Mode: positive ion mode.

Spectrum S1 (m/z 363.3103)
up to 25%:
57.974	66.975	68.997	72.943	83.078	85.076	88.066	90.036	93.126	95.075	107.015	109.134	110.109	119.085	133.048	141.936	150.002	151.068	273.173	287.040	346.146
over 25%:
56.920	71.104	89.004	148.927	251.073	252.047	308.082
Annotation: The ion is C20H43O5+. A better scan would help confirm this. Some main peaks are unassigned, so the spectrum may be mixed. Eluted at 15.8 min.

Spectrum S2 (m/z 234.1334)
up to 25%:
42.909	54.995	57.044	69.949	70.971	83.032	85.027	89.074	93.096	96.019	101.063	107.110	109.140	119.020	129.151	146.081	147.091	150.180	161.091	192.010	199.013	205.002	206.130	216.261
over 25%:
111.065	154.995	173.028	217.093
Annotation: Unassigned. Eluted at 15.8 min.

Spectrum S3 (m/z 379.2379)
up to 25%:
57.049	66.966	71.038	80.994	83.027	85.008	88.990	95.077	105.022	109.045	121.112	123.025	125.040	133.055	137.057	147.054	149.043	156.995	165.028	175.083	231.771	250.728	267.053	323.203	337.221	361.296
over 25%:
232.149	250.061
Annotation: The ion is C24H31N2O2+. A better scan would help confirm this. Some main peaks are unassigned, so the spectrum may be mixed. Eluted at 15.8 min.

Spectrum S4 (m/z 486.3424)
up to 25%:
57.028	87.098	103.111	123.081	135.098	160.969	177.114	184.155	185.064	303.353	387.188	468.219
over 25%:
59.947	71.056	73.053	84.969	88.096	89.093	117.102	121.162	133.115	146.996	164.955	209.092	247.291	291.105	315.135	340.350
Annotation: Tentative composition C26H48NO7+. Some main peaks are unassigned, so the spectrum may be mixed. Eluted at 15.8 min.

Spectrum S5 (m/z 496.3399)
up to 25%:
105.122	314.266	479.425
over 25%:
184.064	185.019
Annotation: Tentative composition C24H51NO7P+. Likely class: Glycerophospholipids. Eluted at 15.8 min.

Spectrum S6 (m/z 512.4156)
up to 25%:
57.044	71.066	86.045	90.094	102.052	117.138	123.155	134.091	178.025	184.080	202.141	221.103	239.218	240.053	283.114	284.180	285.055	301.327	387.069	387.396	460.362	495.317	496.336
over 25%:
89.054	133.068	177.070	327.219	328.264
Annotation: The ion is C26H58NO8+. A better scan would help confirm this. Some main peaks are unassigned, so the spectrum may be mixed. Eluted at 15.8 min.

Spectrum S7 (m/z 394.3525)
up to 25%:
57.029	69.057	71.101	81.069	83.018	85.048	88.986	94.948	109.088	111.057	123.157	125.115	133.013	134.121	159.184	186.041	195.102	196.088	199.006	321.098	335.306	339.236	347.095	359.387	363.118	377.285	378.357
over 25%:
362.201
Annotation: The ion is C21H48NO5+. A better scan would help confirm this. Some main peaks are unassigned, so the spectrum may be mixed. Eluted at 15.8 min.

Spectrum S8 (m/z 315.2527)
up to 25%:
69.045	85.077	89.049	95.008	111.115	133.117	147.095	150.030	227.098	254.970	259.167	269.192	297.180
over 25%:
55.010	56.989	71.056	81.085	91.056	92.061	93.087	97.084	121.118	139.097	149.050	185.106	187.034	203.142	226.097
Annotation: Tentative composition C18H35O4+. A better scan would help confirm this. Some main peaks are unassigned, so the spectrum may be mixed. Eluted at 15.8 min.

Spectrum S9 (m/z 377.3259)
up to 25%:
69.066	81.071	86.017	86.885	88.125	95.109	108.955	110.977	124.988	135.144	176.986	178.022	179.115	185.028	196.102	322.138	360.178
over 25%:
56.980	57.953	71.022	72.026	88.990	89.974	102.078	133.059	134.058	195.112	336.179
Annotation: The ion is C21H45O5+. A better scan would help confirm this. Some main peaks are unassigned, so the spectrum may be mixed. Eluted at 15.8 min.

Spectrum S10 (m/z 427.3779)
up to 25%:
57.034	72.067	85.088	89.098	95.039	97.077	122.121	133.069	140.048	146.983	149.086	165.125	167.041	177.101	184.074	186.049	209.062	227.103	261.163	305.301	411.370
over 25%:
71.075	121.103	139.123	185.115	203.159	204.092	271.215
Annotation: The ion is C26H51O4+. A better scan would help confirm this. Some main peaks are unassigned, so the spectrum may be mixed. Eluted at 15.8 min.

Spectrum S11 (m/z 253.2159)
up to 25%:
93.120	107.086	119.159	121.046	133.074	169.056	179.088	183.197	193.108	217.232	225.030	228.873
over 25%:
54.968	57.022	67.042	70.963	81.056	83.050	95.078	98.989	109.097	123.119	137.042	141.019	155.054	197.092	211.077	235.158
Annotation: Unassigned. Eluted at 15.8 min.

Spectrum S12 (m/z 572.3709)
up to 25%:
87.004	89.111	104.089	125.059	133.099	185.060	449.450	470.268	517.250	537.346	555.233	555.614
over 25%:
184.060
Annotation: Ranked ion formulas (unconfirmed): C30H55NO7P+, score 0.44. Eluted at 15.8 min.

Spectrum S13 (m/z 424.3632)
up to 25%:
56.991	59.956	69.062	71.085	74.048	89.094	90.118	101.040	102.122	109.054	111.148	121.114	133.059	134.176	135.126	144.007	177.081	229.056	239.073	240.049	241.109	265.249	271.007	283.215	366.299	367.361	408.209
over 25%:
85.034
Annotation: The ion is C22H50NO6+. A better scan would help confirm this. Some main peaks are unassigned, so the spectrum may be mixed. Eluted at 15.8 min.

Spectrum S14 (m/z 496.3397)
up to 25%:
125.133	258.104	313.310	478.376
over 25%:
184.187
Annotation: Tentative composition C24H51NO7P+. Some main peaks are unassigned, so the spectrum may be mixed. Eluted at 15.8 min.

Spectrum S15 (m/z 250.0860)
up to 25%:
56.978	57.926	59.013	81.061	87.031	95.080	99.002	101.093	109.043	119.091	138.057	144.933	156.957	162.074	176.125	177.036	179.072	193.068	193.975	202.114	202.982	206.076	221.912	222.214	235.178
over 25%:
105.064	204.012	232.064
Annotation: The ion is C16H12NO2+. A better scan would help confirm this. Some main peaks are unassigned, so the spectrum may be mixed. Eluted at 15.8 min.

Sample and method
Source: Homo sapiens
Mass spectrometer: Orbitrap Eclipse
Material: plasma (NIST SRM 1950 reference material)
Method: MS/MS in quadrupole linear ion trap
Project: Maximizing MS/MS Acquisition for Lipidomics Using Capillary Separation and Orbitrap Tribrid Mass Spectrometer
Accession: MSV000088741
